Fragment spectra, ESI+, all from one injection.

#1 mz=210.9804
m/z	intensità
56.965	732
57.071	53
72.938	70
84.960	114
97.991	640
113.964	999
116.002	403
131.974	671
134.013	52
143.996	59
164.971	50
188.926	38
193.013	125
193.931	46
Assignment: Likely inorganic or metal-containing ion. Retention time: 523 s.

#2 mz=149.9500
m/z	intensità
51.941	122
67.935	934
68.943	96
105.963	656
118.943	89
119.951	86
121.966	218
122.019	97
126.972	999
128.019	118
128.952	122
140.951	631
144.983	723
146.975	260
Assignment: Likely inorganic or metal-containing ion. Retention time: 534 s.

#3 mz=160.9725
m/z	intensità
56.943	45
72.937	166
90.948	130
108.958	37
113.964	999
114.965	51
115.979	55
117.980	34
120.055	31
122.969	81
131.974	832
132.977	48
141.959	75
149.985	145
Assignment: Likely inorganic or metal-containing ion. Retention time: 537 s.

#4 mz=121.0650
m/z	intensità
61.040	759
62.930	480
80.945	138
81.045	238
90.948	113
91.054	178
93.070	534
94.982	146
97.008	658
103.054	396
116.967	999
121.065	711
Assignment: Ion formula probably C8H9O+. Much of the strong signal is not assigned to this ion. Retention time: 539 s.

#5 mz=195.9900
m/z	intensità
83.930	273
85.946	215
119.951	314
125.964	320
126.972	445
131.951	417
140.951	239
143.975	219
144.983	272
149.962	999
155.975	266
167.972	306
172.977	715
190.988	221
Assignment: Likely inorganic or metal-containing ion. Retention time: 532 s.

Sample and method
Species: Homo sapiens
Mass spectrometer: Q Exactive
Study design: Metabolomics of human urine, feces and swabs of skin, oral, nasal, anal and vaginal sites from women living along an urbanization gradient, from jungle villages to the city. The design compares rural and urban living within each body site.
Sample: method: C18 positive ESI, Q Exactive
Title: Amerindians UrbanizationGradient
